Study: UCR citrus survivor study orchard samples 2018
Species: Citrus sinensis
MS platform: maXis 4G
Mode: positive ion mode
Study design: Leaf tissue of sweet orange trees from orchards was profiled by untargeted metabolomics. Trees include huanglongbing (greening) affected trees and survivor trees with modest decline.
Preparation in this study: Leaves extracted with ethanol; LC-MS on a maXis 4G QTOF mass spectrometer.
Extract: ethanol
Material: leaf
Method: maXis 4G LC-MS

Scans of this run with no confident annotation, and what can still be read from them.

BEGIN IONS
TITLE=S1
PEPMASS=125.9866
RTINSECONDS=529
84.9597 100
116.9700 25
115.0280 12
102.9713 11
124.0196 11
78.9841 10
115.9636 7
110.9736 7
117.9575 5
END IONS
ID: Reads as inorganic or metal-containing ion. Confidence 0.80.

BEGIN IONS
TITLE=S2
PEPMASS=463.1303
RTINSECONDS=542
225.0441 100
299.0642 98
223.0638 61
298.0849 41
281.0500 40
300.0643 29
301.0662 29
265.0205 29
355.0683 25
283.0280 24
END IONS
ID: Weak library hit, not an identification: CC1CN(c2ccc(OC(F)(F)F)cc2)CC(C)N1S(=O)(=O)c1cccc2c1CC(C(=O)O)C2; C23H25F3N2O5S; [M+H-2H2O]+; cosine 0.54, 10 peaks. Formula: undetermined.

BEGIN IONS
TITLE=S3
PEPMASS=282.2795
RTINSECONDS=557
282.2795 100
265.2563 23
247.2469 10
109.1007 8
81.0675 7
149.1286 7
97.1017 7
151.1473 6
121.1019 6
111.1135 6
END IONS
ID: The ion is C18H36NO+.

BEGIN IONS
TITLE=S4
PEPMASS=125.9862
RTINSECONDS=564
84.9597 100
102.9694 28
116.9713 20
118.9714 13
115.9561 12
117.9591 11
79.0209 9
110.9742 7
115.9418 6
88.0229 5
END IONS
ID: Reads as inorganic or metal-containing ion. Confidence 0.80.

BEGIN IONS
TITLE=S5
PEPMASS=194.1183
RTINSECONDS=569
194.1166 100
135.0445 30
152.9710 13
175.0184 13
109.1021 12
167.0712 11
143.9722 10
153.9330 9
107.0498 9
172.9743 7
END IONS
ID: Tentative composition C11H16NO2+. A better scan would help confirm this.

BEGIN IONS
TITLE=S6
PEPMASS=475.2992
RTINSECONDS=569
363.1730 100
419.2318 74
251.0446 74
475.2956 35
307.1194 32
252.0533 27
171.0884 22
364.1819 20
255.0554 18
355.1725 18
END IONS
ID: Tentative composition C27H43N2O3S+. Some main peaks are unassigned, so the spectrum may be mixed.

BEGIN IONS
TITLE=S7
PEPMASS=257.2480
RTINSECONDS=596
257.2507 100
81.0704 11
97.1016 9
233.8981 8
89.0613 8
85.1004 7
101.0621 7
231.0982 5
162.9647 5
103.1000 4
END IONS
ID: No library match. Formula: undetermined. Small ions: 97.1016 C7H13+, 85.1004 C6H13+.

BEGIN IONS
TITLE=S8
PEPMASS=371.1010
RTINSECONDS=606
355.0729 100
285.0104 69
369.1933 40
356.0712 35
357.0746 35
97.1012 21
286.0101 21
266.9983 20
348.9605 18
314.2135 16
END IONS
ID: Reads as siloxane background ion. A better scan would help confirm this. Confidence 0.93.

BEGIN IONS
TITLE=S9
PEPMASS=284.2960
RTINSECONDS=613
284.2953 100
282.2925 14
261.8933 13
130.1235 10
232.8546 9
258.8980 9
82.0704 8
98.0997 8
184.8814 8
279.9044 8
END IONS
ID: Tentative composition C18H38NO+. A better scan would help confirm this.

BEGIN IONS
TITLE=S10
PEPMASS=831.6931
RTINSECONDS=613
184.0727 100 C5H15NO4P+
831.6913 31 C47H96N2O7P+ (precursor)
816.7759 12
827.5847 11
481.6942 11
366.1554 10
686.6783 9 C46H88NO2+ (CH8NO5P lost)
302.0947 9
507.0813 9
544.2843 9
END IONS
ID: Tentatively the lipid SM 42:0;O4 (C47H97N2O8P, [M+H-H2O]+). Confidence 0.57.

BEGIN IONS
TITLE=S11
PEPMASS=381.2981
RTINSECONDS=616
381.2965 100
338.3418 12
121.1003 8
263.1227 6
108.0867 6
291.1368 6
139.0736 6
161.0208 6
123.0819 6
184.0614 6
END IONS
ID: The ion is C21H42NaO4+. Another ion of the same compound would help confirm this.

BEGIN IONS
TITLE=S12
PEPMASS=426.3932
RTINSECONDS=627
408.3850 100 C26H50NO2+ (H2O lost)
426.3965 55 C26H52NO3+ (precursor)
184.1362 29
166.1232 26 C10H16NO+
409.3824 21
311.1450 15
138.1254 14
242.2807 12
184.0742 12
123.0804 12 C8H11O+
END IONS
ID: Tentative composition C26H52NO3+. Confidence 0.57.

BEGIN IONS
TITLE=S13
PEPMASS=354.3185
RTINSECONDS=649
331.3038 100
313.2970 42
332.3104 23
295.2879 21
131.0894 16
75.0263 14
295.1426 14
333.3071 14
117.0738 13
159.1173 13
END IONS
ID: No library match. Formula: undetermined.

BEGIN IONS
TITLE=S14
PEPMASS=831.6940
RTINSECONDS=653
184.0752 100 C12H10NO+
831.7017 22 C47H96N2O7P+ (precursor)
455.7411 16
124.9962 13
185.0748 9
282.2759 9
772.4995 8
99.0419 7
810.4780 7
578.7103 7
END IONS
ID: Tentative composition C47H96N2O7P+.

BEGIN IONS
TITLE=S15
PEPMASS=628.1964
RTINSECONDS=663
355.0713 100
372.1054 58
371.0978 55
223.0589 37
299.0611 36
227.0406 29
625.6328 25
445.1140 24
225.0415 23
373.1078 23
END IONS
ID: Reads as siloxane background ion. A better scan would help confirm this. Confidence 0.93.

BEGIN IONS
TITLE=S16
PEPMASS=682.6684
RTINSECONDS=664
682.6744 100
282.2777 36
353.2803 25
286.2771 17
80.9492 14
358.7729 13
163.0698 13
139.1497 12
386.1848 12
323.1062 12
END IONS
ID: Tentative composition C43H88NO4+. A better scan would help confirm this.

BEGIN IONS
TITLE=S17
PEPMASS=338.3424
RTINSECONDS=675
338.3423 100 C22H44NO+ (precursor)
321.3164 19 C22H41O+ (NH3 lost)
303.3031 7 C22H39+ (H2O + NH3 lost)
97.1012 7 C7H13+
83.0856 7 C6H11+
121.1013 5 C9H13+
95.0854 5 C7H11+
135.1174 5 C10H15+
149.1324 5 C11H17+ (C11H27NO lost)
184.1699 4 C11H22NO+ (C11H22 lost)
END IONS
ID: Tentatively the lipid FA 22:1 amide (C22H43NO, [M+H]+). Confidence 0.50.

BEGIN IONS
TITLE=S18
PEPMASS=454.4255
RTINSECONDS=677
436.4163 100 C28H54NO2+ (H2O lost)
454.4263 53 C28H56NO3+ (precursor)
437.4186 41
184.1335 31 C10H18NO2+
270.3110 24
138.1269 21 C9H16N+
166.1234 20 C10H16NO+
408.4316 12
271.3163 11
413.2633 8
END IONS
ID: The ion is C28H56NO3+. A better scan would help confirm this. Confidence 0.97.

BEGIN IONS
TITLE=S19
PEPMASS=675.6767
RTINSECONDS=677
338.3408 100 C22H44NO+
339.3415 32
321.3196 19
83.0857 13 C6H11+
149.1316 12 C11H17+
672.5286 12
97.1012 8 C7H13+
184.8991 8
303.3084 8
184.1704 7 C11H22NO+
END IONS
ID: Tentative composition C44H87N2O2+. Confidence 0.54.

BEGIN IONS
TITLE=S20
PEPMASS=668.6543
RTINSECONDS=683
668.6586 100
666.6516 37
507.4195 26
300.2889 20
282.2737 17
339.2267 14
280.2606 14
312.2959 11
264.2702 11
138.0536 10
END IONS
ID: Tentative composition C42H86NO4+.

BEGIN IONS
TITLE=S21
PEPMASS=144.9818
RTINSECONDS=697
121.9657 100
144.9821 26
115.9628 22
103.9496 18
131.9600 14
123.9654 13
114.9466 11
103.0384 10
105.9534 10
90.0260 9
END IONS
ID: Likely iron adduct ion: FeC3H7NO2+. A better scan would help confirm this. Confidence 0.93.

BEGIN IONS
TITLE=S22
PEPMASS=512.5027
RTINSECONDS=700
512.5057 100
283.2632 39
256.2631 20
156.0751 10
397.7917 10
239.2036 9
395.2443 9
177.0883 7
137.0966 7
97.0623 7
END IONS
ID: Tentative composition C32H66NO3+.

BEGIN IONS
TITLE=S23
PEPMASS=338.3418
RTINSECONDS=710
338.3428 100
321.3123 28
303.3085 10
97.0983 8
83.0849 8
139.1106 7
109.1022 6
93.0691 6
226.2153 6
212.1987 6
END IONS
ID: The ion is C22H44NO+.

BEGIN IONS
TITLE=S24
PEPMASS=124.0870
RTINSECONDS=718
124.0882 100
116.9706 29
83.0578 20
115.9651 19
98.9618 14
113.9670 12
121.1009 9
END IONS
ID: Reads as inorganic or metal-containing ion. Confidence 0.80.

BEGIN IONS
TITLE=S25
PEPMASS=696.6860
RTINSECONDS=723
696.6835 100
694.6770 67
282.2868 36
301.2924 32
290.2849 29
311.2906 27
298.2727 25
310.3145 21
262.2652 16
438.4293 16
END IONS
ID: Tentative composition C44H90NO4+.

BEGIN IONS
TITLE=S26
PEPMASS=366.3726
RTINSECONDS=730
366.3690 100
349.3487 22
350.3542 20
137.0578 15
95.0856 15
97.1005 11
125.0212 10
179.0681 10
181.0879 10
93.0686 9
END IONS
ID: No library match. Formula: undetermined. Small ions: 97.1005 C7H13+, 95.0856 C7H11+.

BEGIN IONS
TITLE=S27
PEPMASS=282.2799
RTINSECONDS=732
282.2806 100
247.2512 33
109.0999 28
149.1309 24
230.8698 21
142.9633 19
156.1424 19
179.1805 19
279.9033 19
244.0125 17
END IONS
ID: Tentative composition C18H36NO+. May be an in-source fragment. Some main peaks are unassigned, so the spectrum may be mixed.

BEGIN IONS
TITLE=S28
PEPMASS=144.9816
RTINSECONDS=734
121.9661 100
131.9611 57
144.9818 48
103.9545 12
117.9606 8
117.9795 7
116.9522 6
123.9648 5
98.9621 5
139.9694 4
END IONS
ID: Likely iron adduct ion: FeC3H7NO2+. Confidence 0.95.

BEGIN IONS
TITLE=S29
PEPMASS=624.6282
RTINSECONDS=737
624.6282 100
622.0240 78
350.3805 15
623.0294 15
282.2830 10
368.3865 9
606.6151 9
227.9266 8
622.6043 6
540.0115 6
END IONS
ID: Tentative composition C40H82NO3+.

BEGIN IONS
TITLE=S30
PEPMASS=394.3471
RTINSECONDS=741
394.3465 100 C28H44N+ (precursor)
134.0971 13 C9H12N+
322.2546 5
392.2400 2
209.0777 2
323.2572 2
226.9500 1
324.2654 1
314.7047 1
264.1635 1
END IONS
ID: [M+H]+ of C28H43N; best candidate, uncertain: DODPA, CC(C)(C)CC(C)(C)c1ccc(Nc2ccc(C(C)(C)CC(C)(C)C)cc2)cc1. Class: Benzene and substituted derivatives. Confidence 0.54.
Candidates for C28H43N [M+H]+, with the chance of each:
- DODPA, CC(C)(C)CC(C)(C)c1ccc(Nc2ccc(C(C)(C)CC(C)(C)C)cc2)cc1, p=0.54
- CCC(C)CC(C)(C)c1ccc(Nc2ccc(C(C)(C)CC(C)(C)C)cc2)cc1, p=0.05
- other, p=0.41
